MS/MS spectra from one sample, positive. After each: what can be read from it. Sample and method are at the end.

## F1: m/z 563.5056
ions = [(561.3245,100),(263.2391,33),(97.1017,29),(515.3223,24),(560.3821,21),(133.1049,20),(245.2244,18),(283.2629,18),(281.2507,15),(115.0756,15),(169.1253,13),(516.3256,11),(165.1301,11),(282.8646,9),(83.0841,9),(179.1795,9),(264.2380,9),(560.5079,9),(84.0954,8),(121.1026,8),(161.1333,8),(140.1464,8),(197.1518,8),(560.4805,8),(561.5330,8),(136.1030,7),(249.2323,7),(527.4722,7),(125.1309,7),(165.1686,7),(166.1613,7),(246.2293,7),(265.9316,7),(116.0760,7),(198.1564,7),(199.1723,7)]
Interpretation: Tentative composition C36H67O4+. This scan alone may not settle the call. Much of the strong signal is not assigned to this ion. Retention time: 621 s.

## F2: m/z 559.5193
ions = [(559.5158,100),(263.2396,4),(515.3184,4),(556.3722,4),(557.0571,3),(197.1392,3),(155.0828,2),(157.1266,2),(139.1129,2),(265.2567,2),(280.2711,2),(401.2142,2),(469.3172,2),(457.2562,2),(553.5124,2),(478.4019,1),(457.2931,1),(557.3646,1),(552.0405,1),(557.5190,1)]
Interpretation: Tentative composition C34H68N2NaO2+. This ion alone may not settle the call. Retention time: 625 s.

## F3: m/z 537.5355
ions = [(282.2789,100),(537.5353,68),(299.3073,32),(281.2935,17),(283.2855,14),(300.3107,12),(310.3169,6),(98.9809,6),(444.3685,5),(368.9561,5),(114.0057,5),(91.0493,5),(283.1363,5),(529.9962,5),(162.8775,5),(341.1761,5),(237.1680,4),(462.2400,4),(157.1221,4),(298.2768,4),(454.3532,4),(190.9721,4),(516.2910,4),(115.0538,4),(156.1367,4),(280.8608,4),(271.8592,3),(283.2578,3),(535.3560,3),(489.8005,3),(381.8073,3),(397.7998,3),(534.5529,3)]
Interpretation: C34H69N2O2+; most likely C34H68N2O2 as [M+H]+. No structure assigned. This scan alone may not settle the call. Retention time: 624 s.
Peak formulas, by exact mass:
- 91.0493 C2H7N2O2+
- 157.1221 C9H17O2+
- 281.2935 C18H37N2+
- 282.2789 C18H36NO+
- 537.5353 C34H69N2O2+ precursor
Possible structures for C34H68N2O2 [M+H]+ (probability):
- 45% N-[2-(hexadecanoylamino)ethyl]hexadecanamide, CCCCCCCCCCCCCCCC(=O)NCCNC(=O)CCCCCCCCCCCCCCC
- 55% not listed

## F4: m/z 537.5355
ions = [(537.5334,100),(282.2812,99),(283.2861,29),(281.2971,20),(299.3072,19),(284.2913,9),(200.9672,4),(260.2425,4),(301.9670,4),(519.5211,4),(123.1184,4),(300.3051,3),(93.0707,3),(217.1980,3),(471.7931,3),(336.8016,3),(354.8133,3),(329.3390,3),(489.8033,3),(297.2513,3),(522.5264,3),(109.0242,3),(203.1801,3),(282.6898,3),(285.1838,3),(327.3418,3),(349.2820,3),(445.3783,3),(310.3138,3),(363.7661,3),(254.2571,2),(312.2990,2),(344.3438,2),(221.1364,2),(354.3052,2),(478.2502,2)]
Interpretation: Ion formula C34H69N2O2+; adduct and structure open. This scan alone may not settle the call. Retention time: 625 s.

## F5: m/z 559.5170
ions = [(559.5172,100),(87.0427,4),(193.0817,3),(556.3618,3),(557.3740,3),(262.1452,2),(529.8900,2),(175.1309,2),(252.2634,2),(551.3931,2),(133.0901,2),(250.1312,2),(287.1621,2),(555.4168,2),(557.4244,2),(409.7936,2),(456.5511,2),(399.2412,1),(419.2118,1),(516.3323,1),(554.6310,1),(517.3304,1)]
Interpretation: Tentative composition C34H68N2NaO2+. This ion alone may not settle the call. Retention time: 626 s.

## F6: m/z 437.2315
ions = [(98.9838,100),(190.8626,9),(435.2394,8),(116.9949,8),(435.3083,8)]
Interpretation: Formula candidates: C25H34NaO5+ 0.12. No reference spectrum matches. Retention time: 622 s.

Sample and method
Sample origin: Homo sapiens
Instrument: maXis
Study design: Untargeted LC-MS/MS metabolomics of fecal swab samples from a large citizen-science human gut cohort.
Material: feces
Extract: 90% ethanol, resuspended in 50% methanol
Clinical group: unhealthy (not otherwise specified)
Dataset: AmericanGut3K dataset
Repository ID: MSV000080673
